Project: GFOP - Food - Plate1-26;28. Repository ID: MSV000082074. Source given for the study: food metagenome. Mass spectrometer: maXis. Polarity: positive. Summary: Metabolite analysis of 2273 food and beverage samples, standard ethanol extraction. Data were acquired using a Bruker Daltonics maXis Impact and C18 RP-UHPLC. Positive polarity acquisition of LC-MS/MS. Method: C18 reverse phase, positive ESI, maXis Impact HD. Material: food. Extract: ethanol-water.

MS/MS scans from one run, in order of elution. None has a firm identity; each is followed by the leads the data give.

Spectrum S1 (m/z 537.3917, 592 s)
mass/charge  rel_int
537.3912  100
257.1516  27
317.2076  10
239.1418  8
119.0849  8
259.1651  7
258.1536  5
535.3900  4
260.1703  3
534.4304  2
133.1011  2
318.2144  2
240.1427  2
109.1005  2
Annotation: C33H54NaO4+; most likely C33H54O4 as [M+Na]+. No structure assigned. Confidence 0.88.
Candidates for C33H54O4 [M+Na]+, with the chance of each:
  CCCCCC=CCC=CCCCCCCCC(=O)OCC1C2(C)CCCC(C)(C)C2C(=O)C2OC21C: 14%
  not listed: 86%
Peak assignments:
  m/z 109.1005 C8H13+
  m/z 119.0849 C9H11+
  m/z 133.1011 C10H13+
  m/z 257.1516 C15H22NaO2+
  m/z 317.2076 C18H30NaO3+
  m/z 537.3912 precursor

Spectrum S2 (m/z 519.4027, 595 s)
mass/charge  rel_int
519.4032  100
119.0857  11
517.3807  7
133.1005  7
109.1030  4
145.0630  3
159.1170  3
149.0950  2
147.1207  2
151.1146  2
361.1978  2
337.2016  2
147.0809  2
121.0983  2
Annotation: Small ions: 159.1170 C12H15+, 119.0857 C9H11+. No formula scored well. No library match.

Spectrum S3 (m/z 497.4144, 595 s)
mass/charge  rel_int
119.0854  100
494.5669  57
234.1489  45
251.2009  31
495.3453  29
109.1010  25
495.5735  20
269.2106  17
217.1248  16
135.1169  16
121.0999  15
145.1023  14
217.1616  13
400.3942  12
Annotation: Small ions: 135.1169 C10H15+, 119.0854 C9H11+, 109.1010 C8H13+. No formula scored well. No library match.
